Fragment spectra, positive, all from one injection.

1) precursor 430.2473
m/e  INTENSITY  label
115.0435  4.3
123.1203  5.4
159.0660  28.3  C7H11O4+ (piece *CCOC(=O)CCC(=O)OC)
216.1248  100.0  C10H18NO4+
217.1282  5.2
236.1274  4.9  C13H18NO3+
242.1454  6.1
243.1441  5.9
276.8912  4.2
298.1998  5.3  C16H28NO4+
428.2352  21.7
428.7319  5.9
430.2427  22.2
Result: [M+H]+ of C21H35NO8, probably COC(=O)CCC(=O)OCCN1C(C)(C)CC(OC(=O)CCC(=O)OC)CC1(C)C. (p = 0.74). RT = 128 s.
Chance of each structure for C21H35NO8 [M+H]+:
- 0.74 COC(=O)CCC(=O)OCCN1C(C)(C)CC(OC(=O)CCC(=O)OC)CC1(C)C
- 0.26 none of these

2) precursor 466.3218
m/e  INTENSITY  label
158.0830  8.0  C7H12NO3+
199.1503  6.1  C15H19+
209.1333  7.9  C16H17+
213.1637  6.3  C16H21+
227.1528  10.7
295.2295  5.1  C18H31O3+
319.2418  35.2  C24H31+
320.2450  8.6
337.2530  60.9  C24H33O+
338.2560  14.9
412.2833  100.0
413.2876  30.0
430.2939  7.2  C26H40NO4+ (2 H2O lost)
Result: [M+H]+ of C26H43NO6; best candidate, uncertain: glycocholic acid, CC(CCC(=O)NCC(=O)O)C1CCC2C3C(O)CC4CC(O)CCC4(C)C3CC(O)C12C. (p = 0.57). RT = 155 s.
Chance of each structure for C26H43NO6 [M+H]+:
- 0.57 glycocholic acid, CC(CCC(=O)NCC(=O)O)C1CCC2C3C(O)CC4CC(O)CCC4(C)C3CC(O)C12C
- 0.06 CC(CCC(=O)NCC(=O)O)C1CCC2C3(O)CCC4CC(O)CCC4(C)C3CC(O)C12C
- 0.37 none of these

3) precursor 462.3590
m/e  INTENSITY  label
177.0977  4.3
191.1243  4.9
209.0874  6.7
219.1800  7.9
227.1343  4.1
238.1001  4.1
249.1452  9.2
251.1395  7.8
266.1792  30.5  C15H24NO3+
269.0764  3.9
303.1369  2.8
306.2094  5.3  C18H28NO3+
317.7209  4.1
322.2450  4.3
337.2676  4.1
341.4168  4.1
347.1791  4.5
362.1545  3.6
362.2711  69.4  C22H36NO3+
363.2705  21.1  C26H35O+ (C2H13NO3 lost)
380.1228  4.9
406.3029  6.5
412.2787  3.9
412.8504  3.9
445.3061  4.5
460.2414  3.5
462.3583  100.0  precursor
Result: Likely formula C28H47NO4 ([M+H]+, ion C28H48NO4+). This scan alone may not settle the call. (p = 0.89). RT = 167 s.
Chance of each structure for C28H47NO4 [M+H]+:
- 0.15 CC(C)(C)c1cc(CCC(=O)OCCN2C(C)(C)CC(O)CC2(C)C)cc(C(C)(C)C)c1O (in silico)
- 0.05 CC(C)(C)c1cc(CCC(=O)OC2CC(C)(C)N(CCO)C(C)(C)C2)cc(C(C)(C)C)c1O
- 0.04 CCCCc1cc(CCC(=O)OCCN2C(C)(C)CC(O)CC2(C)C)cc(CCCC)c1O
- 0.76 none of these

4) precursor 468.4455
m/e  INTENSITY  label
260.1269  4.1
311.2971  71.1  C20H39O2+
312.3004  10.5
328.3248  14.4  C20H42NO2+
329.3298  4.6
368.3531  100.0  C23H46NO2+
369.3553  35.2
370.3608  4.1
394.3633  4.1
443.3268  26.1
444.3264  5.2
468.4396  61.1  precursor
Result: [M+H]+ of C29H57NO3; a weak lead is CCCCCCCCCCCCCCCCCC(=O)OCCN1C(C)(C)CC(O)CC1(C)C or something close to it. This scan alone may not settle the call. (p = 0.68). RT = 222 s.
Chance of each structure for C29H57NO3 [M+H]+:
- 0.68 CCCCCCCCCCCCCCCCCC(=O)OCCN1C(C)(C)CC(O)CC1(C)C
- 0.32 none of these

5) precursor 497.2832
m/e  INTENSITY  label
149.1411  0.9
184.0781  0.9
319.0961  0.9
326.1949  0.8
385.1626  1.8
441.2154  15.3  C24H35NaO4P+ (C4H8 lost)
442.2140  4.9
443.2249  1.2
456.2803  0.8
459.2339  0.9
477.6931  0.8
491.8964  0.9
495.3669  3.9
497.2816  100.0  precursor
Result: [M+Na]+ of C28H43O4P; best candidate, uncertain: bis(2,4-ditert-butylphenyl) hydrogen phosphate, CC(C)(C)c1ccc(OP(=O)(O)Oc2ccc(C(C)(C)C)cc2C(C)(C)C)c(C(C)(C)C)c1. This ion alone may not settle the call. (p = 0.54). RT = 277 s

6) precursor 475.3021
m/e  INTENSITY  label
250.0695  6.9
251.0470  79.0  C12H12O4P+
252.0497  13.1
306.1246  11.4
307.1103  100.0  C16H20O4P+
308.1113  21.7
362.1857  24.1
363.1721  91.0  C20H28O4P+
364.1736  21.6
365.1788  5.8
418.2447  4.3
419.2377  4.3  C24H36O4P+ (C4H8 lost)
472.3650  5.7
Result: [M+H]+ of C28H43O4P; best candidate, uncertain: bis(2,4-ditert-butylphenyl) hydrogen phosphate, CC(C)(C)c1ccc(OP(=O)(O)Oc2ccc(C(C)(C)C)cc2C(C)(C)C)c(C(C)(C)C)c1. (p = 0.69). RT = 278 s.
Chance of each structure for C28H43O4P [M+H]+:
- 0.69 bis(2,4-ditert-butylphenyl) hydrogen phosphate, CC(C)(C)c1ccc(OP(=O)(O)Oc2ccc(C(C)(C)C)cc2C(C)(C)C)c(C(C)(C)C)c1
- 0.31 none of these

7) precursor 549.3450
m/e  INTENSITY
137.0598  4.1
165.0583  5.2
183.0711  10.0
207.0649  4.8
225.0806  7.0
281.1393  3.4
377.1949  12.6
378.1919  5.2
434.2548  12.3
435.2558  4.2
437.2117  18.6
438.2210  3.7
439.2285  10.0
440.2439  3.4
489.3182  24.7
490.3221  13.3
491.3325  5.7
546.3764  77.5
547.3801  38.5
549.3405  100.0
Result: Ion formula C29H50NaO8+; adduct and structure open. This scan alone may not settle the call. RT = 305 s

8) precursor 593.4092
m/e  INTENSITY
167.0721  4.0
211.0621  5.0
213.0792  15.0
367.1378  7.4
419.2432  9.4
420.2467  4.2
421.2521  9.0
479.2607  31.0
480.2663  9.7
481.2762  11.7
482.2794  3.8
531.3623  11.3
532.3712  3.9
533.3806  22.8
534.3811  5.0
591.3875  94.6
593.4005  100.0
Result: Likely formula C32H58O8 ([M+Na]+, ion C32H58NaO8+). RT = 333 s

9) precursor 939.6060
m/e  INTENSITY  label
219.1826  5.4
220.1823  4.7
282.1543  5.9
300.1630  7.0
301.1684  6.5  C15H25O6+
302.1707  6.1
328.1554  5.2
329.1663  5.9
374.1599  12.2
395.2429  6.0
413.2428  5.3
421.2556  6.6
432.1720  5.9
441.2370  6.5  C28H34NaO3+
459.2513  6.6
544.2833  18.3
545.3008  5.0  C36H42NaO3+
631.4108  5.3  C42H56NaO3+
656.4151  12.2
657.4231  5.8
661.4064  7.4
691.4459  5.2
768.5363  14.7
769.5218  6.1
828.5619  7.6
880.6622  15.1
881.6741  7.1
939.5942  100.0  precursor
Result: Ion formula probably C56H84NaO10+. This scan alone may not settle the call. (p = 0.73). RT = 337 s.
Chance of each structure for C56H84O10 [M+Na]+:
- 0.35 CC(C)(C)c1cc(CCC(=O)OCC(CO)(COC(=O)CCc2cc(C(C)(C)C)c(O)c(C(C)(C)C)c2)COC(=O)CCc2cc(C(C)(C)C)c(O)c(C(C)(C)C)c2)cc(C(C)(C)C)c1O
- 0.65 none of these

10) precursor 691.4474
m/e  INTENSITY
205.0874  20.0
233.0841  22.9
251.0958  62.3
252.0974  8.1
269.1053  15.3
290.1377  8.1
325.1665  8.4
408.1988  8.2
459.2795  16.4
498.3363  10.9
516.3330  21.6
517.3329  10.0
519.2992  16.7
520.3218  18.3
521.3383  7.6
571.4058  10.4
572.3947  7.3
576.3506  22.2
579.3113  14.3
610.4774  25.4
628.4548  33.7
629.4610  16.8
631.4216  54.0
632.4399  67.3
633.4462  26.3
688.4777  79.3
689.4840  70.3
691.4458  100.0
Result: Ion formula probably C37H64NaO10+. RT = 340 s

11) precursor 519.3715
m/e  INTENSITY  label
295.1849  8.9
407.3354  100.0  C22H47O6+
408.3391  23.6
517.5062  7.8
Result: Ion formula probably C29H52NaO6+. This scan alone may not settle the call. (p = 0.75). RT = 344 s

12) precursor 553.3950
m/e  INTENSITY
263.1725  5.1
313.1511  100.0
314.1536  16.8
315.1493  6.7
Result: Ion formula probably C30H58NaO5S+. This scan alone may not settle the call. Some main peaks are unassigned, so the spectrum may be mixed. RT = 362 s

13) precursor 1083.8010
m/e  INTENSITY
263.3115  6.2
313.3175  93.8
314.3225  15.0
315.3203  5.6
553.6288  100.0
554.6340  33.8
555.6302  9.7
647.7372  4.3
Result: Ion formula probably C60H116NaO10S2+. This ion alone may not settle the call. Some main peaks are unassigned, so the spectrum may be mixed. RT = 368 s

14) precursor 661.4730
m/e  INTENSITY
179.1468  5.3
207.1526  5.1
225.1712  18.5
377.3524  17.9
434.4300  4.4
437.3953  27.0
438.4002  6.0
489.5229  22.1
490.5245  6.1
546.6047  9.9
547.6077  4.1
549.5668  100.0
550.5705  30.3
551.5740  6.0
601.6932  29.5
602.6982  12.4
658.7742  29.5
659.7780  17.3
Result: Ion formula probably C37H66NaO8+. This scan alone may not settle the call. RT = 377 s

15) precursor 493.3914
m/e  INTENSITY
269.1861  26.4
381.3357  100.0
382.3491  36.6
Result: Likely formula C28H54O5 ([M+Na]+, ion C28H54NaO5+). This scan alone may not settle the call. (p = 0.76). RT = 384 s.
Chance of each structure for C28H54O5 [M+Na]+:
- 0.17 2-ethylhexyl 6-[6-(2-ethylhexoxy)-6-oxohexoxy]hexanoate, CCCCC(CC)COC(=O)CCCCCOCCCCCC(=O)OCC(CC)CCCC
- 0.83 none of these

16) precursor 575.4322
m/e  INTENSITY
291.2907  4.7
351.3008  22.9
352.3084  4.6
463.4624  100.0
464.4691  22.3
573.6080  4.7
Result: Ion formula probably C33H60NaO6+. This scan alone may not settle the call. RT = 399 s

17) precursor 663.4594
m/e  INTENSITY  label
327.0795  9.2
383.1407  32.5  C22H24O4P+
384.1456  10.1
439.2043  57.2  C26H32O4P+
440.2083  14.9
495.2661  100.0  C30H40O4P+
496.2712  30.1
497.2688  4.9
551.3284  39.5  C34H48O4P+
552.3324  15.1
607.3862  9.3
608.3972  4.2
Result: [M+H]+ of C42H63O4P; best candidate, uncertain: Tris(2,4-di-tert-butylphenyl)phosphate, CC(C)(C)c1ccc(OP(=O)(Oc2ccc(C(C)(C)C)cc2C(C)(C)C)Oc2ccc(C(C)(C)C)cc2C(C)(C)C)c(C(C)(C)C)c1. This scan alone may not settle the call. (p = 0.67). RT = 450 s.
Chance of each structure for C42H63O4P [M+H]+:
- 0.67 Tris(2,4-di-tert-butylphenyl)phosphate, CC(C)(C)c1ccc(OP(=O)(Oc2ccc(C(C)(C)C)cc2C(C)(C)C)Oc2ccc(C(C)(C)C)cc2C(C)(C)C)c(C(C)(C)C)c1
- 0.33 none of these

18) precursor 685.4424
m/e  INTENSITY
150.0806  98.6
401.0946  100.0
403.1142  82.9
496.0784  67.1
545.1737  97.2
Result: Ion formula probably C42H63NaO4P+. This ion alone may not settle the call. RT = 460 s

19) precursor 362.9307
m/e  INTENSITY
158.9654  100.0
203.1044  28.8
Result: Reads as inorganic or metal-containing ion. This scan alone may not settle the call. (p = 0.75). RT = 519 s

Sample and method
Listed for the study as a whole: unidentified soil organisms, unidentified plant colonizing microorganisms
Instrument: micrOTOF-Q II
Preparation in this study: Swabs soaked in ethyl acetate used to sample plant surfaces and soil; extracts analysed by LC-MS on a micrOTOF-Q II.
This injection: extract: ethyl acetate; material: leaf swab
Dataset: Tomato Plant 3D Swabs with controls
Accession: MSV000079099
